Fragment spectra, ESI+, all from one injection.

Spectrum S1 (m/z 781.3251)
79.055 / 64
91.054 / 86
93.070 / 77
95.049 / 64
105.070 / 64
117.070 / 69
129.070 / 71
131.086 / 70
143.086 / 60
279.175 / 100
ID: Likely formula C36H54O17 ([M+Na]+, ion C36H54NaO17+). This ion alone may not settle the call. (p = 0.79). RT 5.4 min.

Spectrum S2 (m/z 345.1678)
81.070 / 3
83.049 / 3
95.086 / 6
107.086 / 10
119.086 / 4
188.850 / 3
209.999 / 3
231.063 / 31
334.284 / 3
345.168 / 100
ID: Likely formula C18H26O5 ([M+Na]+, ion C18H26NaO5+). (p = 0.74). RT 5.5 min.

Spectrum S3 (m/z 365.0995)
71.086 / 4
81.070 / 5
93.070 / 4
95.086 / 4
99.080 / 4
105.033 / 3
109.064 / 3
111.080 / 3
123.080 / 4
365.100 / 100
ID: Best ion formula, uncertain: C19H18NaO6+. (p = 0.81). RT 5.5 min.
Candidates for C19H18O6 [M+Na]+, with the chance of each: COc1cc(C(=O)C=Cc2ccc(C(=O)O)cc2)cc(OC)c1OC (0.17); 2-[bis(4-methoxyphenyl)methylidene]butanedioic acid, COc1ccc(C(=C(CC(=O)O)C(=O)O)c2ccc(OC)cc2)cc1 (0.08); COc1cc(OC)c(C(=O)C=Cc2cccc(C(=O)O)c2)c(OC)c1 (0.06); not listed (0.69)

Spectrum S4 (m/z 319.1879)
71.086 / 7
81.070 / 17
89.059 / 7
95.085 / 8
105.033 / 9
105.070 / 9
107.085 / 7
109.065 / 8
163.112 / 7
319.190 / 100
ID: Best ion formula, uncertain: C17H28NaO4+. This ion alone may not settle the call. (p = 0.89). RT 5.5 min.

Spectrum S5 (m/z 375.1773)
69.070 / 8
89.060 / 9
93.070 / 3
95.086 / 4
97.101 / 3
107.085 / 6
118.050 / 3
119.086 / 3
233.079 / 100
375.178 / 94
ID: Best ion formula, uncertain: C19H28NaO6+. (p = 0.65). RT 5.6 min.

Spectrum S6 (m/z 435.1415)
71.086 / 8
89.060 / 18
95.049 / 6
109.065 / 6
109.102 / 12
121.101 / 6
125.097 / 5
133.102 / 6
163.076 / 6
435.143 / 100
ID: Best ion formula, uncertain: C23H24NaO7+. (p = 0.73). RT 5.4 min.

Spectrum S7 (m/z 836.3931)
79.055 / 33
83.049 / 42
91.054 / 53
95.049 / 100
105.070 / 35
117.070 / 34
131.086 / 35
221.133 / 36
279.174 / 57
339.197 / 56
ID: By mass alone: 95.049 C6H7O+, 91.054 C7H7+, 83.049 C5H7O+. Possible markers: 91.054 (benzyl or tropylium). No confident formula. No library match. RT 5.4 min.

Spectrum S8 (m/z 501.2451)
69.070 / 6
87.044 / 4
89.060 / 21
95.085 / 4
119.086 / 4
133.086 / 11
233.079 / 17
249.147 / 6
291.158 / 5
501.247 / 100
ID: Best ion formula, uncertain: C26H38NaO8+. (p = 0.73). RT 5.4 min.

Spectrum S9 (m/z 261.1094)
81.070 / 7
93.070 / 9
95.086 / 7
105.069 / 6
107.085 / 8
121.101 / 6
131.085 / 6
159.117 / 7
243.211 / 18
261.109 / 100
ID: Likely formula C13H18O4 ([M+Na]+, ion C13H18NaO4+). (p = 0.74). RT 5.5 min.

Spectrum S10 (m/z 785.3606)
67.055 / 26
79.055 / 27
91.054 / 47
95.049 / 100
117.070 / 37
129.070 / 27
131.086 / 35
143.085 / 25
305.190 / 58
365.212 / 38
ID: By mass alone: 117.070 C9H9+, 95.049 C6H7O+, 91.054 C7H7+. Possible markers: 91.054 (benzyl or tropylium). No confident formula. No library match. RT 5.6 min.

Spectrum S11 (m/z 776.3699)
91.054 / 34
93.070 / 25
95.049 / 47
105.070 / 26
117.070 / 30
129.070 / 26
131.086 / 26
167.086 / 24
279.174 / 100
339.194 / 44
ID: Likely formula C36H54O17 ([M+NH4]+, ion C36H58NO17+). (p = 0.84). RT 5.4 min.

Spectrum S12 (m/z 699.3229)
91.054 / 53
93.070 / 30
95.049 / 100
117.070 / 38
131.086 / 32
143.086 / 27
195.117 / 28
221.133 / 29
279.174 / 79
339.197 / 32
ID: Best ion formula, uncertain: C34H51O15+. (p = 0.78). RT 5.4 min.

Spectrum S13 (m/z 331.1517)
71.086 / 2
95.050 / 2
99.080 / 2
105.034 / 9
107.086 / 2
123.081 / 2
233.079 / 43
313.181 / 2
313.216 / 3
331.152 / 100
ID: Likely formula C17H24O5 ([M+Na]+, ion C17H24NaO5+). (p = 0.76). RT 5.5 min.

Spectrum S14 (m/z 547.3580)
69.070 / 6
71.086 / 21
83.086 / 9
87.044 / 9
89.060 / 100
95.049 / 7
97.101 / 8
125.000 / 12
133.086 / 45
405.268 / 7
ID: By mass alone: 133.086 C6H13O3+, 89.060 C4H9O2+, 71.086 C5H11+. Possible markers: 133.086 (polyethylene glycol unit), 89.060 (polyethylene glycol unit). No confident formula. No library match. RT 5.5 min.

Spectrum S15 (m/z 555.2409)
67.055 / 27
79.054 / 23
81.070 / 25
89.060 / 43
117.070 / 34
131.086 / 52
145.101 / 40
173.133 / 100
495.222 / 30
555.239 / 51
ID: Precursor loses C2H4O2 to 495.222. By mass alone: 173.133 C13H17+, 131.086 C10H11+, 89.060 C4H9O2+. Possible markers: 89.060 (polyethylene glycol unit). Formula candidates: C27H39O12+ (score 0.21, explains 97%). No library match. RT 5.4 min.

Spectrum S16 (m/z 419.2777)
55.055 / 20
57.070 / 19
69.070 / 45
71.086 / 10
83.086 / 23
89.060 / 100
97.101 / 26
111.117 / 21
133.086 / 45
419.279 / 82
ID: By mass alone: 133.086 C6H13O3+, 89.060 C4H9O2+, 69.070 C5H9+. Possible markers: 133.086 (polyethylene glycol unit), 89.060 (polyethylene glycol unit). Formula candidates: C25H39O5+ (score 0.66, explains 100%). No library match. RT 5.4 min.

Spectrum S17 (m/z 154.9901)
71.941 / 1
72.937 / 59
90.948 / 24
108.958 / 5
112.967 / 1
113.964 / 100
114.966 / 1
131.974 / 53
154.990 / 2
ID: Reads as inorganic or metal-containing ion. (p = 0.80). RT 5.5 min.

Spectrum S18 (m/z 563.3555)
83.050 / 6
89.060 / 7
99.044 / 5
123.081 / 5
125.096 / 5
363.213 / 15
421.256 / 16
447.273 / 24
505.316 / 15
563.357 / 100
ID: Best ion formula, uncertain: C30H52NaO8+. (p = 0.69). RT 5.5 min.

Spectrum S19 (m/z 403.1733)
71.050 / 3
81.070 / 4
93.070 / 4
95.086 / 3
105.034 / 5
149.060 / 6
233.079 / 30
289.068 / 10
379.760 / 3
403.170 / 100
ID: By mass alone: 93.070 C7H9+, 81.070 C6H9+, 71.050 C4H7O+. Formula candidates: C20H28NaO7+ (score 0.18, explains 87%). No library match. RT 5.5 min.

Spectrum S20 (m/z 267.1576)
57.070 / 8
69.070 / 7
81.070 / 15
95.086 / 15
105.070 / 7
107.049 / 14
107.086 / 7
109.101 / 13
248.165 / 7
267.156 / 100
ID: By mass alone: 107.049 C7H7O+, 95.086 C7H11+, 81.070 C6H9+. No confident formula. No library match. RT 5.5 min.

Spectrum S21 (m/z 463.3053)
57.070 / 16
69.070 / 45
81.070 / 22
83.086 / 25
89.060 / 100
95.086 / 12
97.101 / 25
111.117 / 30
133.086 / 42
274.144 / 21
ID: Best ion formula, uncertain: C27H43O6+. (p = 0.63). RT 5.4 min.

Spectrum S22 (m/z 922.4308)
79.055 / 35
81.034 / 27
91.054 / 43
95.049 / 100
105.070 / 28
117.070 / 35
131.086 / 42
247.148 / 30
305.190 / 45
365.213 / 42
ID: By mass alone: 131.086 C10H11+, 95.049 C6H7O+, 91.054 C7H7+. Possible markers: 91.054 (benzyl or tropylium). No confident formula. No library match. RT 5.6 min.

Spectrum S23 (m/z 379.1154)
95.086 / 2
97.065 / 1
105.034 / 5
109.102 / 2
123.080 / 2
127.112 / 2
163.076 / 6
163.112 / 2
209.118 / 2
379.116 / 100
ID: Best ion formula, uncertain: C20H20NaO6+. A better scan would help confirm this. (p = 0.76). RT 5.4 min.

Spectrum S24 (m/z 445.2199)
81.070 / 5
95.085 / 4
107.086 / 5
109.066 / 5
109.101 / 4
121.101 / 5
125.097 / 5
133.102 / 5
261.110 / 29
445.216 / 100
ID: By mass alone: 133.102 C10H13+, 125.097 C8H13O+, 107.086 C8H11+. Formula candidates: C23H34NaO7+ (score 0.10, explains 75%). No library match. RT 5.4 min.

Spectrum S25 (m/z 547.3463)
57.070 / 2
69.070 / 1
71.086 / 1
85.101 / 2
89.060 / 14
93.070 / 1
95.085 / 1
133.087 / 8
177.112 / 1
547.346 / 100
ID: Best ion formula, uncertain: C28H51O10+. (p = 0.64). RT 5.4 min.
Candidates for C28H50O10 [M+H]+, with the chance of each: CCC(C=C(C)C1CC(OC)CC(O)C(C)(C)C2(O)OC(CC(OC)CC(=O)O1)CC(OC)C2OC)CO (0.32); CCC(C=C(C)C1CC(=O)C(O)C(OC)CC2CC(OC)C(O)C(O)(O2)C(C)(C)C(O)CC(OC)C1)CO (0.09); CCC(C=C(C)C1CC(OC)CC(O)C(C)(C)C2(O)CC(CC(OC)C(O)C(=O)O1)CC(OC)C2O)CO (0.08); CCC(C=C(C)C1CC(CO)CC(C)C(C)(C)C2(O)OC(CC(OC)C(O)C(=O)O1)CC(OC)C2O)CO (0.07); not listed (0.44)

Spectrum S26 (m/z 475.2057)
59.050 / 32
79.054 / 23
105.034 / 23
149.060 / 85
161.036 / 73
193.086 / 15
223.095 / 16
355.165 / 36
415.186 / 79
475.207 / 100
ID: Precursor loses C2H4O2 to 415.186. By mass alone: 79.054 C6H7+, 59.050 C3H7O+. No confident formula. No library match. RT 5.4 min.

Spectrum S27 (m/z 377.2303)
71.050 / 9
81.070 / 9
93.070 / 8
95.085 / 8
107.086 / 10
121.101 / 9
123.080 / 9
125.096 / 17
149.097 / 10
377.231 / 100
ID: Best ion formula, uncertain: C22H33O5+. A better scan would help confirm this. (p = 0.81). RT 5.5 min.

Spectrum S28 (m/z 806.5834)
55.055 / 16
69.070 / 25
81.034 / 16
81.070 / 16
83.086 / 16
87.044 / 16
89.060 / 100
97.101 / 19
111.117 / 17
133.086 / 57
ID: By mass alone: 133.086 C6H13O3+, 89.060 C4H9O2+, 69.070 C5H9+. Possible markers: 133.086 (polyethylene glycol unit), 89.060 (polyethylene glycol unit). No confident formula. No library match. RT 5.4 min.

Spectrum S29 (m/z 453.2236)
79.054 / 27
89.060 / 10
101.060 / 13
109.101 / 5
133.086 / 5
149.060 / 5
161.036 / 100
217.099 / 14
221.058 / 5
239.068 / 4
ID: By mass alone: 101.060 C5H9O2+, 89.060 C4H9O2+, 79.054 C6H7+. No confident formula. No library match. RT 5.5 min.

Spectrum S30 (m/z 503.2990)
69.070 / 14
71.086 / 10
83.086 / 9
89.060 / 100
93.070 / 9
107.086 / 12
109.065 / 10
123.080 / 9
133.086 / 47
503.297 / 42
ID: By mass alone: 133.086 C6H13O3+, 89.060 C4H9O2+, 69.070 C5H9+. Possible markers: 133.086 (polyethylene glycol unit), 89.060 (polyethylene glycol unit). Formula candidates: C29H43O7+ (score 0.55, explains 80%). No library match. RT 5.6 min.

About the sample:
MS platform: Q Exactive
Run type: blank
Method: C18 RP-UHPLC Q Exactive positive
Study: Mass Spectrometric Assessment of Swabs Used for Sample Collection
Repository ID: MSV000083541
